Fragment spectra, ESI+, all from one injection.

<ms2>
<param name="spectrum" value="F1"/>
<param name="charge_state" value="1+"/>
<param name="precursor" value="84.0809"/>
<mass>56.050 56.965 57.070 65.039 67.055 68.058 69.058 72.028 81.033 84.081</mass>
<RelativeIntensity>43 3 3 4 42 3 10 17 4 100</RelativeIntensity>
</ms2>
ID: Ion C5H10N+, likely [M+H]+ of C5H9N; structure open. Estimated probability 0.83. RT = 0.3 min.
Peaks: 56.050: C3H6N+; 57.070: C4H9+; 67.055: C5H7+; 84.081: C5H10N+ precursor

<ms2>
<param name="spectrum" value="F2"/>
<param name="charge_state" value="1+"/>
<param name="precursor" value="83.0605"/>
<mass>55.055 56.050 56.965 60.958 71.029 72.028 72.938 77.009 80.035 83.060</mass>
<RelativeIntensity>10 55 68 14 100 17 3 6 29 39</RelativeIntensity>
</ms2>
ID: Ion formula C4H7N2+; adduct and structure open. This scan alone may not settle the call. Some main peaks are unassigned, so the spectrum may be mixed. RT = 0.2 min

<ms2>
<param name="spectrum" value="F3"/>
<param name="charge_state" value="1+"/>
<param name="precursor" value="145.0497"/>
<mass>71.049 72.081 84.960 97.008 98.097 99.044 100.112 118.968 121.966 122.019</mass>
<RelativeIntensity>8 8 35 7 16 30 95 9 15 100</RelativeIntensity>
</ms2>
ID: Ion formula C6H9O4+; adduct and structure open. Some main peaks are unassigned, so the spectrum may be mixed. RT = 0.3 min

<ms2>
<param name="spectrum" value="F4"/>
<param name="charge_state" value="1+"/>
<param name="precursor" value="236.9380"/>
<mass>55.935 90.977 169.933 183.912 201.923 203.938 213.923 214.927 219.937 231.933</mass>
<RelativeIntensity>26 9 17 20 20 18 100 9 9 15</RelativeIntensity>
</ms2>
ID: Likely inorganic or metal-containing ion. Estimated probability 0.80. RT = 0.2 min

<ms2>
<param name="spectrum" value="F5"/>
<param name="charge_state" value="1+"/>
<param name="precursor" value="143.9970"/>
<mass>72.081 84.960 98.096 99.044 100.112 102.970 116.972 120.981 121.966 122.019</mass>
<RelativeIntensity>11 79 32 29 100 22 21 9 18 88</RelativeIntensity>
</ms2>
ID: Likely calcium adduct ion: CaC4H5N2Na+. This scan alone may not settle the call. Estimated probability 0.74. RT = 0.2 min

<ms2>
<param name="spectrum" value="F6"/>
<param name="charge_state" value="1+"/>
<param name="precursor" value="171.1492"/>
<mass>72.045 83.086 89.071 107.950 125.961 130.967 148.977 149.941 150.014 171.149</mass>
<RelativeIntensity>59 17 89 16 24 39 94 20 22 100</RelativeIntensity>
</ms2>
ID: Best ion formula, uncertain: C9H19N2O+. RT = 0.2 min

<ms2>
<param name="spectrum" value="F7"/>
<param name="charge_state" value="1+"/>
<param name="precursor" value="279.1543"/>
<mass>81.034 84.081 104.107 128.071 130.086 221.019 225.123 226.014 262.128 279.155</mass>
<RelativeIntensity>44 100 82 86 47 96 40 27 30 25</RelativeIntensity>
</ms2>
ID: Best ion formula, uncertain: C11H23N2O6+. Estimated probability 0.53. RT = 0.3 min.
Chance of each structure for C11H22N2O6 [M+H]+: 26% NC(CCCCNCC(=O)C(O)C(O)CO)C(=O)O; 3% NC(CCCCNCC1(O)OCC(O)C1O)C(=O)O; 71% none of these
Peaks: 81.034: C5H5O+; 84.081: C5H10N+; 104.107: C5H14NO+; 128.071: C6H10NO2+; 130.086: C6H12NO2+; 225.123: C11H17N2O3+; 262.128: C11H20NO6+; 279.155: C11H23N2O6+ precursor

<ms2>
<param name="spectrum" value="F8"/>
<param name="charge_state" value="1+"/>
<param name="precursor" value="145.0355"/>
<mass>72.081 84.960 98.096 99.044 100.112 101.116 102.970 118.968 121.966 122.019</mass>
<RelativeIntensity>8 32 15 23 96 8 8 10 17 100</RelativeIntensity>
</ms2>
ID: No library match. No confident formula. RT = 0.2 min

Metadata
Sample origin: Mus musculus
MS platform: Q Exactive
Preparation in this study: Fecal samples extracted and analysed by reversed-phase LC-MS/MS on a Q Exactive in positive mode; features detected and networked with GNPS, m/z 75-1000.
Sample metadata: material: feces; health: obstructive sleep apnea model; treatment: intermittent hypoxia and hypercapnia; genotype: Ldlr knockout; time: age 13 weeks; method: RPLC positive mode Q Exactive; medium: high-fat diet
Title: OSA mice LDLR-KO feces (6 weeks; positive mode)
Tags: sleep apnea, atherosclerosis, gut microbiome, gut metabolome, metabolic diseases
